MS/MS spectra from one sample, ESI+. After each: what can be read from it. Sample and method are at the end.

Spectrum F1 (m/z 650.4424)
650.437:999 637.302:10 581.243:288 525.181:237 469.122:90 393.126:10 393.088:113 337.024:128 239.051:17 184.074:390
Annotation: Ion formula probably C33H65NO9P+. Retention time: 154 s.

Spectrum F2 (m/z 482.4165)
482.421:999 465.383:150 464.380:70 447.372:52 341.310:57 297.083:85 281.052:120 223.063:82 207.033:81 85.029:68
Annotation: Small ions: 85.029 C4H5O2+. Formula: undetermined. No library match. Retention time: 198 s.

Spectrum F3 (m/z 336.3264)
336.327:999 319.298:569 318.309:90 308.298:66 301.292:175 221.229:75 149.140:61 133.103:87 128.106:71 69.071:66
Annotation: Ion formula probably C22H42NO+. This scan alone may not settle the call. Retention time: 162 s.

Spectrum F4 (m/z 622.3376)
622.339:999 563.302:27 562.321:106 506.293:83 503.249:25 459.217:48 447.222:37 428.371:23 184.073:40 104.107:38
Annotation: Neutral losses: C2H4O2 to 562.321. Small ions: 104.107 C5H14NO+. Commonly read as 104.107 (choline), though other structures fit. Formula: undetermined. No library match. Retention time: 139 s.

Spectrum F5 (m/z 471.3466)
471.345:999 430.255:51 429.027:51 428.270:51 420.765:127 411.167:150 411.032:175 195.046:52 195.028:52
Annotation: Ion formula probably C30H47O4+. Retention time: 140 s.

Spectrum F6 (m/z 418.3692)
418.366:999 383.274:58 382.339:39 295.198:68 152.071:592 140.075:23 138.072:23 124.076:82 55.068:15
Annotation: Small ions: 152.071 C8H10NO2+, 124.076 C7H10NO+. Candidate ion formulas, none certain: C27H48NO2+ 0.43. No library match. Retention time: 185 s.

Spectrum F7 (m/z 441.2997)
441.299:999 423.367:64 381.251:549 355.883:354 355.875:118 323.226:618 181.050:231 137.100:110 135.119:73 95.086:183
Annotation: Small ions: 95.086 C7H11+. Formula: undetermined. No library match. Retention time: 191 s.

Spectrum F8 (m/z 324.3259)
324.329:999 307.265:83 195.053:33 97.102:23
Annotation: Ion formula probably C21H42NO+. This scan alone may not settle the call. Retention time: 167 s.

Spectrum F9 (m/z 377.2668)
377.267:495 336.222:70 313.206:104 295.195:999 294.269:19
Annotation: The ion is C21H38NaO4+. Another ion of the same compound would help confirm this. Some main peaks are unassigned, so the spectrum may be mixed. Retention time: 133 s.

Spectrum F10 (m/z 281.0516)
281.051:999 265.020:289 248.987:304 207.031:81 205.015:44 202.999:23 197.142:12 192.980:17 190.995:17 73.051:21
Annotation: Ion formula probably C20H10P+. May be an in-source fragment. Retention time: 130 s.

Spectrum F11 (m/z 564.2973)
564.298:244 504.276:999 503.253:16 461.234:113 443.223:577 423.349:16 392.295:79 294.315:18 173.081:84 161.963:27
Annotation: Neutral losses: C2H4O2 to 504.276. Candidate ion formulas, none certain: C30H46NO7S+ 0.18. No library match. Retention time: 174 s.

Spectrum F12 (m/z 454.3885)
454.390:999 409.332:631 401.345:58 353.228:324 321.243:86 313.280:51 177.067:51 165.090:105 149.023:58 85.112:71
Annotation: Ion formula probably C27H52NO4+. Confidence 0.54. Retention time: 123 s.
Fragment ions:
  401.345 C27H45O2+ (2 H2O + NH3 lost)
  409.332 C25H45O4+ (C2H7N lost)
  454.390 precursor

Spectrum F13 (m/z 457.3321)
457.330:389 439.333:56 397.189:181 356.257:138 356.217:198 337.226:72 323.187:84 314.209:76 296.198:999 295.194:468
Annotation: Ion formula probably C29H45O4+. This scan alone may not settle the call. Confidence 0.76. Retention time: 133 s.
Fragment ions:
  296.198 C17H28O4+•
  457.330 precursor

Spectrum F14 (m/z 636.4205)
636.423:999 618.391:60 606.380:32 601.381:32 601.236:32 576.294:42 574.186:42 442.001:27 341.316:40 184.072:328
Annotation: Ion formula probably C32H63NO9P+. This scan alone may not settle the call. Retention time: 141 s.

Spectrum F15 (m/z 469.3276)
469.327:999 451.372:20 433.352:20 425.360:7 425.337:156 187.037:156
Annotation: Neutral losses: HCl to 433.352, CO2 to 425.337. Candidate ion formulas, none certain: C23H50O7P+ 0.17. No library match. Retention time: 153 s.

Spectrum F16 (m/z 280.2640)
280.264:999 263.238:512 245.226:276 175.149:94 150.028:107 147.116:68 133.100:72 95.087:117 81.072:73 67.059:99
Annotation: The ion is C18H34NO+. Retention time: 127 s.

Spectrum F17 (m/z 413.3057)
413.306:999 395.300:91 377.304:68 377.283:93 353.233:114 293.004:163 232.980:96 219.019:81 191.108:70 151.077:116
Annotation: Ion formula probably C27H41O3+. Retention time: 131 s.

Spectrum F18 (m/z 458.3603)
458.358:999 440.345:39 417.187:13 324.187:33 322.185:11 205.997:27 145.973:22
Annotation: The ion is C27H49NNaO3+. Another ion of the same compound would help confirm this. Retention time: 188 s.

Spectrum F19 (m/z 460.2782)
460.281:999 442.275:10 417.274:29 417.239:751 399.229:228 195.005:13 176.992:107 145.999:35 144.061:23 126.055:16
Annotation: Tentatively the lipid LPE O-16:1 (C21H44NO6P, [M+Na]+). Confidence 0.53. Retention time: 123 s.
Fragment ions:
  145.999 C2H6NNaO3P+
  176.992 C3H7NaO5P+
  399.229 C19H37NaO5P+ (C2H7NO lost)
  417.239 C19H39NaO6P+ (C2H5N lost)
  460.281 precursor

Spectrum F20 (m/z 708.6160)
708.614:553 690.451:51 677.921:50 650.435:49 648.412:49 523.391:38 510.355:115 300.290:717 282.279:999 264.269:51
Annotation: Candidate ion formulas, none certain: C43H82NO6+ 0.17. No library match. Retention time: 122 s.

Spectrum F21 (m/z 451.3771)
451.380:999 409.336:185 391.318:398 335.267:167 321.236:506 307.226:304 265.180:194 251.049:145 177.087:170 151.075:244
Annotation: Ion formula probably C28H51O4+. This scan alone may not settle the call. Retention time: 148 s.

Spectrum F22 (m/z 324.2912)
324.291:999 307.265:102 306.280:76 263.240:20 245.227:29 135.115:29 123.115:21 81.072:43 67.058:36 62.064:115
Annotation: Tentatively the lipid NAE 18:2 (C20H37NO2, [M+H]+). Retention time: 120 s.

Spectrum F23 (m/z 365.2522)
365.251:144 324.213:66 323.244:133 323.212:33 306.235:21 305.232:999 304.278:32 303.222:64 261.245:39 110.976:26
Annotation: Neutral losses: C2H2O to 323.244, C2H4O2 to 305.232. Candidate ion formulas, none certain: C18H37O7+ 0.40. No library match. Retention time: 148 s.

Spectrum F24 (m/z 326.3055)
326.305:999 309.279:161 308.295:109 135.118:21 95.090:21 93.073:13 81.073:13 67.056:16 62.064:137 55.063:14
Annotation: The ion is C20H40NO2+. This scan alone may not settle the call. Confidence 0.92. Retention time: 152 s.
Fragment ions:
  135.118 C10H15+
  308.295 C20H38NO+ (H2O lost)
  309.279 C20H37O2+ (NH3 lost)
  326.305 precursor

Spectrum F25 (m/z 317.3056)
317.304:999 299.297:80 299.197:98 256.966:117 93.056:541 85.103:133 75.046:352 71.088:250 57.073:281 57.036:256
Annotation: Neutral losses: H2O to 299.297. Formula: undetermined. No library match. Retention time: 198 s.

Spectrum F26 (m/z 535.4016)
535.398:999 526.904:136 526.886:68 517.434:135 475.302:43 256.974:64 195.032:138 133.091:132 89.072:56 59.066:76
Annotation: Small ions: 89.072 C3H9N2O+. Formula: undetermined. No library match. Retention time: 171 s.

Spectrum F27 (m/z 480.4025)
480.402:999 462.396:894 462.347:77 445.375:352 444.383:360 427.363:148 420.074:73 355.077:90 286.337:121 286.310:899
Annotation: Ion formula probably C29H54NO4+. Confidence 0.76. Retention time: 183 s.
Fragment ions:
  286.310 C18H40NO+
  444.383 C29H50NO2+ (2 H2O lost)
  462.396 C29H52NO3+ (H2O lost)
  480.402 precursor

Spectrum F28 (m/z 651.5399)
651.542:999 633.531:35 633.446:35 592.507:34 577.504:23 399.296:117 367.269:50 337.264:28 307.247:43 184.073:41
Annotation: Neutral losses: H2O to 633.531. Formula: undetermined. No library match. Retention time: 194 s.

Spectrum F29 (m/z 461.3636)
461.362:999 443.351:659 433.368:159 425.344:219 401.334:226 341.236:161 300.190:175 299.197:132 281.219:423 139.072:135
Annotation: Ion formula probably C29H49O4+. Retention time: 133 s.

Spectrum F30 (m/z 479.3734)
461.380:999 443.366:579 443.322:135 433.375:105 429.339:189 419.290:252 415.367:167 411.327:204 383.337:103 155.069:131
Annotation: Ion formula probably C29H51O5+. Retention time: 201 s.

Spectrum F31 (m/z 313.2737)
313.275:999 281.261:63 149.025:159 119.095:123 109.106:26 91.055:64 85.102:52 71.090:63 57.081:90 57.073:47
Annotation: Ion formula probably C19H37O3+. May be an in-source fragment. Retention time: 155 s.

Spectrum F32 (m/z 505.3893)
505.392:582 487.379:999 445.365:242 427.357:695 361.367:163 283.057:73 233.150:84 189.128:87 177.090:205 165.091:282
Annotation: Ion C31H53O5+, likely [M+H]+ of C31H52O5; structure open. Confidence 0.74. Retention time: 178 s.
Fragment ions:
  165.091 C10H13O2+
  177.090 C11H13O2+
  189.128 C13H17O+
  427.357 C29H47O2+ (C2H6O3 lost)
  487.379 C31H51O4+ (H2O lost)
  505.392 precursor

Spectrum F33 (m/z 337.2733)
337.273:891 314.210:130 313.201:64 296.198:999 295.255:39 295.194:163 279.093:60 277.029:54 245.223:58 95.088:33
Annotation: Ion formula probably C21H37O3+. Another ion of the same compound would help confirm this. Some main peaks are unassigned, so the spectrum may be mixed. Retention time: 133 s.

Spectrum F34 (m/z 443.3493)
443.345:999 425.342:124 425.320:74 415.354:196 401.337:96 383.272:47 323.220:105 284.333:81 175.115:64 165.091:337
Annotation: Neutral losses: H2O to 425.342, CO to 415.354. Candidate ion formulas, none certain: C27H48NaO3+ 0.09. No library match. Retention time: 201 s.

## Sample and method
Organism or sample type: Rattus norvegicus
Method: QTOF positive mode
Material: mammary gland fat pad
Project: Metabolomics Workbench ST000661 - GNPS - CHOICE clinical weight loss study
Keywords: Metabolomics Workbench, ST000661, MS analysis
